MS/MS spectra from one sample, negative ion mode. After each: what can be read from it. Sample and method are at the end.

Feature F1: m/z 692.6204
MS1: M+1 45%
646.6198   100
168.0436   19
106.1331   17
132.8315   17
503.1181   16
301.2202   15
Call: Best ion formula, uncertain: C43H82NO5-. RT = 18.1 min Energy setting: 25.

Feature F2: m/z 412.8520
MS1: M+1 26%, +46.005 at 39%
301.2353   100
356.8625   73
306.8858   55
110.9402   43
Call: Reads as inorganic or metal-containing ion. (p = 0.80). RT = 18.2 min Energy setting: 25.

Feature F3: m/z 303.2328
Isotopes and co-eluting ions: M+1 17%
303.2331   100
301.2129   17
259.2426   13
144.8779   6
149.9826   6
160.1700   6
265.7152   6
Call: Best ion formula, uncertain: C20H31O2-. Possibly formed in the source. RT = 18.1 min Energy setting: 25.

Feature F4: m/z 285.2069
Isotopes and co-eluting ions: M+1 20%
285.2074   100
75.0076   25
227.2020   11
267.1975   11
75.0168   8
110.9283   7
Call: Ion formula C16H29O4-; adduct and structure open. A better scan would help confirm this. RT = 18.1 min Energy setting: 25.

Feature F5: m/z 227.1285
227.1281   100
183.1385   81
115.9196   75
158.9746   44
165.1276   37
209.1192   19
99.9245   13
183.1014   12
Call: A weak lead: FA 12:2;O2, C12H20O4, [M-H]-. The spectrum may be mixed. RT = 18.1 min Energy setting: 25.

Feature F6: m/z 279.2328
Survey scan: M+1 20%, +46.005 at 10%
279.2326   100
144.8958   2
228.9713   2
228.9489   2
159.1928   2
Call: Best ion formula, uncertain: C18H31O2-. Possibly formed in the source. RT = 18.1 min Energy setting: 25.

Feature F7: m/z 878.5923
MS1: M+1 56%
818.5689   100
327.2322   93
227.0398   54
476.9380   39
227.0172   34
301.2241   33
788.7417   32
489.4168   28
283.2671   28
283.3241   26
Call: Fragments: 818.5689 C47H81NO8P-, 327.2322 C22H31O2-. Probably PC 40:6, C48H84NO8P, as [M+HCOO]-. RT = 18.2 min Energy setting: 25.

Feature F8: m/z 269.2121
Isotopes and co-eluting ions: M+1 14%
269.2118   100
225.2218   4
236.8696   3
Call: Best ion formula, uncertain: C16H29O3-. (p = 0.77). RT = 18.1 min Energy setting: 25.

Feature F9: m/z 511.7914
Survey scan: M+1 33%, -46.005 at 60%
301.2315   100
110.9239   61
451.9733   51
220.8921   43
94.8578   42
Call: Reads as inorganic or metal-containing ion. (p = 0.65). RT = 18.2 min Energy setting: 25.

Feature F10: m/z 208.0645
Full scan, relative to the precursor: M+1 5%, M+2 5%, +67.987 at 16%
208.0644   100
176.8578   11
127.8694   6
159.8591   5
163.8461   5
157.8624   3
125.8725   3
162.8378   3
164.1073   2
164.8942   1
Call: Reads as inorganic or metal-containing ion. (p = 0.80). RT = 18.2 min Energy setting: 25.

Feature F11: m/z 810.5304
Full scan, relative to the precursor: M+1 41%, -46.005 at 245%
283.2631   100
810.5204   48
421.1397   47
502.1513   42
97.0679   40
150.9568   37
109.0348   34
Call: Best ion formula, uncertain: C44H77NO10P-. RT = 18.1 min Energy setting: 25.

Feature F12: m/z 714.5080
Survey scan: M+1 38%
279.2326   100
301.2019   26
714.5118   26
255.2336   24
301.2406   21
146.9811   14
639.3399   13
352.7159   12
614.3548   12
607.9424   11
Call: C39H73NO8P-; most likely C39H74NO8P as [M-H]-. No structure assigned. Likely class: Glycerophospholipids. (p = 0.95). RT = 18.2 min Energy setting: 25.

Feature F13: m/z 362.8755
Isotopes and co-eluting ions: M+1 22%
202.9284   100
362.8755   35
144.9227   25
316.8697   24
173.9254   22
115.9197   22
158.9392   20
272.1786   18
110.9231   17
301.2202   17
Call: Reads as inorganic or metal-containing ion. (p = 0.80). RT = 18.1 min Energy setting: 25.

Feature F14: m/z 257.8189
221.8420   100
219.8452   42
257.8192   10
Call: Reads as inorganic or metal-containing ion. (p = 0.80). RT = 18.2 min Energy setting: 25.

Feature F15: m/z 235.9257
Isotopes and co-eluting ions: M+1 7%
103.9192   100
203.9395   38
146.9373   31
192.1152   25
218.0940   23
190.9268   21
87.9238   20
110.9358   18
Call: Reads as inorganic or metal-containing ion. (p = 0.80). RT = 18.1 min Energy setting: 25.

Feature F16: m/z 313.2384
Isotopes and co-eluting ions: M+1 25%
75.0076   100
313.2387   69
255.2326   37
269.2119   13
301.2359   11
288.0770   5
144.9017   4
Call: C18H33O4-; most likely C18H34O4 as [M-H]-. No structure assigned. RT = 18.2 min Energy setting: 25.

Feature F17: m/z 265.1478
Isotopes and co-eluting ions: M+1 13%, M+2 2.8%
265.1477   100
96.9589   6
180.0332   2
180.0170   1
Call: Best ion formula, uncertain: C12H25O4S-. RT = 18.2 min Energy setting: 25.

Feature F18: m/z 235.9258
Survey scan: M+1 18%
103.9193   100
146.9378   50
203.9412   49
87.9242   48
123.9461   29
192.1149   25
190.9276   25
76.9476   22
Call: Reads as inorganic or metal-containing ion. (p = 0.80). RT = 18.2 min Energy setting: 25.

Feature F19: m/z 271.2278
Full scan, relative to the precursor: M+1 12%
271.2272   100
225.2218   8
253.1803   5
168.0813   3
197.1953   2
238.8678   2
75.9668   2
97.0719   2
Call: Ion formula C16H31O3-; adduct and structure open. RT = 18.2 min Energy setting: 25.

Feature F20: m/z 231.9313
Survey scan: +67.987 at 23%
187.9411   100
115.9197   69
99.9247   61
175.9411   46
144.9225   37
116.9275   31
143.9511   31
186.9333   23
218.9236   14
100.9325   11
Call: Reads as inorganic or metal-containing ion. (p = 0.80). RT = 18.2 min Energy setting: 25.

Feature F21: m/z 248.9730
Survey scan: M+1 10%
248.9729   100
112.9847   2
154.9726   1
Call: Reads as inorganic or metal-containing ion. A better scan would help confirm this. (p = 0.78). RT = 18.2 min Energy setting: 25.

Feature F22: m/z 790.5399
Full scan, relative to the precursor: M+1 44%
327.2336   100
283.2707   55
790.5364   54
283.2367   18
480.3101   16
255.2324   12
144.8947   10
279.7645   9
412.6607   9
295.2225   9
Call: C45H77NO8P-; most likely C45H78NO8P as [M-H]-. No structure assigned. Likely class: Glycerophospholipids. A better scan would help confirm this. (p = 0.93). RT = 18.1 min Energy setting: 25.

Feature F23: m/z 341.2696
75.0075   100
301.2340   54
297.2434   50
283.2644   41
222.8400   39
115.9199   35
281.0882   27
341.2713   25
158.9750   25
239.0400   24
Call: Best ion formula, uncertain: C20H37O4-. Another ion of the same compound would help confirm this. The spectrum may be mixed. RT = 18.1 min Energy setting: 25.

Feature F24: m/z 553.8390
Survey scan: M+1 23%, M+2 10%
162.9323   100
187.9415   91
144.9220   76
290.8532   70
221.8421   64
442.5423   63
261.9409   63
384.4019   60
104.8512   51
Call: Reads as inorganic or metal-containing ion. (p = 0.65). RT = 18.1 min Energy setting: 25.

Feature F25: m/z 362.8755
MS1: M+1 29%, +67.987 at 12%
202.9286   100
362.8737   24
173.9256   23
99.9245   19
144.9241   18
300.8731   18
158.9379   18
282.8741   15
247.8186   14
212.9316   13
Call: Reads as inorganic or metal-containing ion. (p = 0.80). RT = 18.2 min Energy setting: 25.

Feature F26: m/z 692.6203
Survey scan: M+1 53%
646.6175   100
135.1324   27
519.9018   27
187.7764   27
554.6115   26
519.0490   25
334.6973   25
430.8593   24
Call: Best ion formula, uncertain: C43H82NO5-. Much of the strong signal is not assigned to this ion. RT = 18.2 min Energy setting: 25.

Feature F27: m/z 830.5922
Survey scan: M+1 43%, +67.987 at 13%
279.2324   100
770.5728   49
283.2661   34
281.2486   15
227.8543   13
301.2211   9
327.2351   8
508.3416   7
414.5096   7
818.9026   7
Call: C45H85NO10P-; most likely C44H84NO8P as [M+HCOO]-. No structure assigned. Likely class: Glycerophospholipids. A better scan would help confirm this. (p = 0.83). RT = 18.2 min Energy setting: 25.

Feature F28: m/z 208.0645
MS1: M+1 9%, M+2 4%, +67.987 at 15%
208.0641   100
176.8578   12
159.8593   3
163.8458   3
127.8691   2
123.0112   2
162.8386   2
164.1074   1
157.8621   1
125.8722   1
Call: Reads as inorganic or metal-containing ion. (p = 0.80). RT = 18.1 min Energy setting: 25.

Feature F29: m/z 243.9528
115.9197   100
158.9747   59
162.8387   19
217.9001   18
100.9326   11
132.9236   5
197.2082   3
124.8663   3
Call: Reads as inorganic or metal-containing ion. (p = 0.80). RT = 18.1 min Energy setting: 25.

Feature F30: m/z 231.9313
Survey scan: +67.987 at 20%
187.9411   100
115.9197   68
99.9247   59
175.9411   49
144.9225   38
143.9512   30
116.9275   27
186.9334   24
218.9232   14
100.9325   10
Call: Reads as inorganic or metal-containing ion. (p = 0.80). RT = 18.1 min Energy setting: 25.

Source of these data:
MS platform: Thermo Q Exactive Plus Orbitrap
This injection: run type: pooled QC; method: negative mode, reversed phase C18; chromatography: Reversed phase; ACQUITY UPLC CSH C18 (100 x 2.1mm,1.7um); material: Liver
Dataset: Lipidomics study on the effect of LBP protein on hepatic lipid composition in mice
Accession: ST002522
